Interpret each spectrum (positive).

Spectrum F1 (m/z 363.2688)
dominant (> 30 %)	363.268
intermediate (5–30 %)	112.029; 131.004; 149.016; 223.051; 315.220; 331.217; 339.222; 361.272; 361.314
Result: Not annotated. Eluted at 9.8 min.

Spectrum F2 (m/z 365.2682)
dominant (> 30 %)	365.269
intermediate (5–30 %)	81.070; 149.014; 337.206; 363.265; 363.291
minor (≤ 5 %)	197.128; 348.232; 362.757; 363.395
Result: Best ion formula, uncertain: C20H38NaO4+. Eluted at 9.4 min.

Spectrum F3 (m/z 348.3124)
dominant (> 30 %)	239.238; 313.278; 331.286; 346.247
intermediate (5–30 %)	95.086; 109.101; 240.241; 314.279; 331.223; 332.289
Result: Tentatively the lipid MG 16:0 (C19H38O4, [M+NH4]+). Confidence 0.56. Eluted at 9.7 min.
Peak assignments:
- 95.086 C7H11+
- 109.101 C8H13+
- 239.238 C16H31O+
- 313.278 C19H37O3+ (H2O + NH3 lost)
- 331.286 C19H39O4+ (NH3 lost)

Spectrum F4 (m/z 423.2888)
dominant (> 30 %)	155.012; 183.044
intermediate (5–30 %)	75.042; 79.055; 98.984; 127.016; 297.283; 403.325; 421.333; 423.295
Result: Likely formula C21H43O6P ([M+H]+, ion C21H44O6P+). A better scan would help confirm this. Confidence 0.74. Eluted at 9.5 min.
Candidates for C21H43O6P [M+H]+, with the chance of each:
- CCCCCCCCCCCCCCCC1OCC(COP(=O)(OC)OC)O1, p=20%
- 2,3-dihydroxypropyl [(Z)-octadec-9-enyl] hydrogen phosphate, CCCCCCCCC=CCCCCCCCCOP(=O)(O)OCC(O)CO, p=4%
- other, p=76%
Peak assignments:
- 79.055 C6H7+
- 98.984 H4O4P+
- 127.016 C2H8O4P+
- 155.012 C3H8O5P+
- 297.283 C19H37O2+

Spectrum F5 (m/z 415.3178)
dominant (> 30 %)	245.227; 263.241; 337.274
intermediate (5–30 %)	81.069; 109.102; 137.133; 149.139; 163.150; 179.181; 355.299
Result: Losses from the precursor: C2H4O2 to 355.299. Small ions: 163.150 C12H19+, 137.133 C10H17+, 109.102 C8H13+. Eluted at 9.1 min.

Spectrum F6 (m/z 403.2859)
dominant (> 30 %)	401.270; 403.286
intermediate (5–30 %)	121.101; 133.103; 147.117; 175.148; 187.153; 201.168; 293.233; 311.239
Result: Best ion formula, uncertain: C25H39O4+. Eluted at 9.1 min.

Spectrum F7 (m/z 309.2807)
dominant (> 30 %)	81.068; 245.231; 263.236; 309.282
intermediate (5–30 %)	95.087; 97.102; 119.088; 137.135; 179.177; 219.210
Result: Composition C20H37O2+; not identified further. Eluted at 9.7 min.

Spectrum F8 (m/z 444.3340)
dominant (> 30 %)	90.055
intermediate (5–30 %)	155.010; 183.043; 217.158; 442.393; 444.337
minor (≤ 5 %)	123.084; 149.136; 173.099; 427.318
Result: Best ion formula, uncertain: C24H46NO6+. Confidence 0.68. Eluted at 9.2 min.
Peak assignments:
- 90.055 C3H8NO2+
- 173.099 C12H13O+
- 444.337 precursor

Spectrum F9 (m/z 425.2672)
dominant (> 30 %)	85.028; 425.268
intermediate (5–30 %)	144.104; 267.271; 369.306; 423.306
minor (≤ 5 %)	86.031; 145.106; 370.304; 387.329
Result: Tentatively the lipid LPA 17:0 (C20H41O7P, [M+H]+). A better scan would help confirm this. Confidence 0.54. Eluted at 8.9 min.
Peak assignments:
- 85.028 C4H5O2+
- 267.271 C18H35O+
- 425.268 precursor

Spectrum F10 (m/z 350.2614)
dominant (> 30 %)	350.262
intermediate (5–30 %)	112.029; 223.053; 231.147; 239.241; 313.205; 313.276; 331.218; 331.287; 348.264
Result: No confident match or formula. Eluted at 9.4 min.

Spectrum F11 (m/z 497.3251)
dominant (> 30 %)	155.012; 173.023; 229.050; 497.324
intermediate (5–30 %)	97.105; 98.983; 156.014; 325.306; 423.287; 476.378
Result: Probably LPG O-18:1, C24H49O8P, as [M+H]+. Confidence 0.87. Eluted at 9.3 min.
Peak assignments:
- 173.023 C3H10O6P+
- 423.287 C21H44O6P+ (C3H6O2 lost)
- 497.324 precursor

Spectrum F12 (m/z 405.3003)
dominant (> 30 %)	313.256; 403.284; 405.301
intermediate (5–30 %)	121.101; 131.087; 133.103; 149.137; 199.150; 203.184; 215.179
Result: Probably MG 22:5, C25H40O4, as [M+H]+. Eluted at 9.4 min.

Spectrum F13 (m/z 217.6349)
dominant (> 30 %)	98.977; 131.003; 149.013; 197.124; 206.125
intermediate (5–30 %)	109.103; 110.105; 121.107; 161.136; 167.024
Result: No confident match or formula. Eluted at 9.4 min.

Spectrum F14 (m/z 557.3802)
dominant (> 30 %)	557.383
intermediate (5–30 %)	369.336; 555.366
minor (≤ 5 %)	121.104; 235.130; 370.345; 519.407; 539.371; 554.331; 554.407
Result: Best ion formula, uncertain: C32H54NaO6+. A better scan would help confirm this. Eluted at 9.5 min.

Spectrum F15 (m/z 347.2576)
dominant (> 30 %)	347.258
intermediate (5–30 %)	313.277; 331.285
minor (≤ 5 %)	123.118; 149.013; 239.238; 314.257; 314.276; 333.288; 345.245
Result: Best ion formula, uncertain: C22H35O3+. A better scan would help confirm this. Eluted at 9.5 min.

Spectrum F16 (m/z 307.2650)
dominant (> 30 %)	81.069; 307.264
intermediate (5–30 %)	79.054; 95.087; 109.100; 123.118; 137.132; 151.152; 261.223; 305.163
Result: Composition C20H35O2+; not identified further. Eluted at 9.4 min.

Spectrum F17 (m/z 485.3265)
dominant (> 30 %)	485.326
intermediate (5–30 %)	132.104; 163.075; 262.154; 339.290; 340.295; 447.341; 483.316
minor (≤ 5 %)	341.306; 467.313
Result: Best ion formula, uncertain: C30H45O5+. A better scan would help confirm this. Eluted at 8.9 min.

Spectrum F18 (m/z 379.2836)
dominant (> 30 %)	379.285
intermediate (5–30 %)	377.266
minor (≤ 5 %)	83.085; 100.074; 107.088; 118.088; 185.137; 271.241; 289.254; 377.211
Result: Best ion formula, uncertain: C21H40NaO4+. A better scan would help confirm this. Eluted at 9.6 min.

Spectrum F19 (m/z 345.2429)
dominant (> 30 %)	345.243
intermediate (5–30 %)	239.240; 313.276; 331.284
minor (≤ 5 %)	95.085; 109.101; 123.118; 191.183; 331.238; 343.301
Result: Best ion formula, uncertain: C22H33O3+. A better scan would help confirm this. Eluted at 9.7 min.

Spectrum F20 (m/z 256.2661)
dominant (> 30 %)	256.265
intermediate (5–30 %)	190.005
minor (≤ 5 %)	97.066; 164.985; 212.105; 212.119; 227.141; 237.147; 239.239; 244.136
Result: Best ion formula, uncertain: C16H34NO+. A better scan would help confirm this. Eluted at 9.4 min.

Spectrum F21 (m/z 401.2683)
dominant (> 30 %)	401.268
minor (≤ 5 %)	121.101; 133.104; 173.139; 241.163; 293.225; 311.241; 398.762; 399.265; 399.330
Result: Best ion formula, uncertain: C23H38NaO4+. A better scan would help confirm this. Confidence 0.83. Eluted at 9.1 min.
Peak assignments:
- 121.101 C9H13+
- 311.241 C22H31O+ (CH7NaO3 lost)
- 401.268 precursor

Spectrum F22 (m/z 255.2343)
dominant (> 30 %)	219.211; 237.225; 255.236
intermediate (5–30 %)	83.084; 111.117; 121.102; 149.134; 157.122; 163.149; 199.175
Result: Composition C16H31O2+; not identified further. Eluted at 9.5 min.

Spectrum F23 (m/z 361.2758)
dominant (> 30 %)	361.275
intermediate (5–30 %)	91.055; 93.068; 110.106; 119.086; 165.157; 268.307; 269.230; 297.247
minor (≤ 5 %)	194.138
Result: Best ion formula, uncertain: C23H37O3+. Eluted at 9.2 min.

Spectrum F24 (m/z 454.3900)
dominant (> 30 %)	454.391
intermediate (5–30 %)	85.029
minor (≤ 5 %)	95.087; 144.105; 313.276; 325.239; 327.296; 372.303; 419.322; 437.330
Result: Best ion formula, uncertain: C27H52NO4+. Confidence 0.81. Eluted at 9.1 min.
Peak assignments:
- 85.029 C4H5O2+
- 95.087 C7H11+
- 313.276 C19H37O3+
- 325.239 C19H33O4+
- 454.391 precursor

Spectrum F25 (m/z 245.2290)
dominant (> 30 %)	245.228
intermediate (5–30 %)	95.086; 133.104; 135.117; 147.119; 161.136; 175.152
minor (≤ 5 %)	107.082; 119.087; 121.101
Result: Composition C18H29+; not identified further. Possibly formed in the source. Eluted at 9.1 min.

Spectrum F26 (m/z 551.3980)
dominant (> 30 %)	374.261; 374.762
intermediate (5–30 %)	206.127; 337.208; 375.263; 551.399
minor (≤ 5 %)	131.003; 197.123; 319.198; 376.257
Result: Best ion formula, uncertain: C31H56N2O4P+. Another ion of the same compound would help confirm this. Confidence 0.54. Eluted at 9.2 min.

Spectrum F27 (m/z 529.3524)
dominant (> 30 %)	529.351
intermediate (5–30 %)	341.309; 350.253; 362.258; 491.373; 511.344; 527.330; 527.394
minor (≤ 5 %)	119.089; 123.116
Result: Best ion formula, uncertain: C30H50NaO6+. A better scan would help confirm this. Eluted at 9.5 min.

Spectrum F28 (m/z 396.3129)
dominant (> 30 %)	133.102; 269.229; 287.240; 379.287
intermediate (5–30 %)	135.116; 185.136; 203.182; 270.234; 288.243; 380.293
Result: Tentatively the lipid MG 20:4 (C23H38O4, [M+NH4]+). Confidence 0.67. Eluted at 9.1 min.
Peak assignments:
- 133.102 C10H13+
- 203.182 C15H23+
- 269.229 C20H29+
- 287.240 C20H31O+
- 379.287 C23H39O4+ (NH3 lost)

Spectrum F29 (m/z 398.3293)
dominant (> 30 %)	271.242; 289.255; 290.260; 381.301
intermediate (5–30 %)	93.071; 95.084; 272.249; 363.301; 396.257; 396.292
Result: Best ion formula, uncertain: C23H44NO4+. A better scan would help confirm this. Confidence 0.72. Eluted at 9.5 min.
Peak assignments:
- 93.071 C7H9+
- 271.242 C20H31+
- 289.255 C20H33O+
- 381.301 C23H41O4+ (NH3 lost)

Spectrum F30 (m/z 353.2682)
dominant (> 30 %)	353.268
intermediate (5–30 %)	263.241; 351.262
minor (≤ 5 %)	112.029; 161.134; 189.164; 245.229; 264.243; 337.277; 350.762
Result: Composition C19H38NaO4+; not identified further. Another ion of the same compound would help confirm this. Eluted at 9.5 min.

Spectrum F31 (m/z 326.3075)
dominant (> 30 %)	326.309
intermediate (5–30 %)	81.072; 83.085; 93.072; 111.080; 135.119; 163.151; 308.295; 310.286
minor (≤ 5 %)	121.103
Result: Composition C20H40NO2+; not identified further. Eluted at 9.2 min.

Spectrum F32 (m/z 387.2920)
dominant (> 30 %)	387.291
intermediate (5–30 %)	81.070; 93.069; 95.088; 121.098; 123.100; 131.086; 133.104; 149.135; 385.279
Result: Best ion formula, uncertain: C25H39O3+. Eluted at 9.2 min.

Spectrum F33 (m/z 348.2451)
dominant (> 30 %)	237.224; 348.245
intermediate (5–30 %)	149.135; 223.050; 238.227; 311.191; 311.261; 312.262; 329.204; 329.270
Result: Small ions: 149.135 C11H17+. Eluted at 8.9 min.

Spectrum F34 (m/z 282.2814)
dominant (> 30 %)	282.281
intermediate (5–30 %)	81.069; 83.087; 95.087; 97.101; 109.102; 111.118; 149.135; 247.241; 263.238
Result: Composition C18H36NO+; not identified further. Eluted at 9.8 min.

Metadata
Organism: Mus musculus
Mass spectrometer: maXis
Preparation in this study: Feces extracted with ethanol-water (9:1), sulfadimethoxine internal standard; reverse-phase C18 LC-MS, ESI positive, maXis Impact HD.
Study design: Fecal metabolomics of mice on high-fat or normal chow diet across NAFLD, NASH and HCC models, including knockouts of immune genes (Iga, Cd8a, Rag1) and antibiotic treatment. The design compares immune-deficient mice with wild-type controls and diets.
Health: NASH, HCC, CD8KO
Time: 11 months
Antibiotics: none
Treatment: high-fat diet
Genotype: Cd8a knockout
Strain: C57Bl/6
Material: feces
Method: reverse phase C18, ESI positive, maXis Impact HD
Extract: ethanol-water (9:1)
Dataset: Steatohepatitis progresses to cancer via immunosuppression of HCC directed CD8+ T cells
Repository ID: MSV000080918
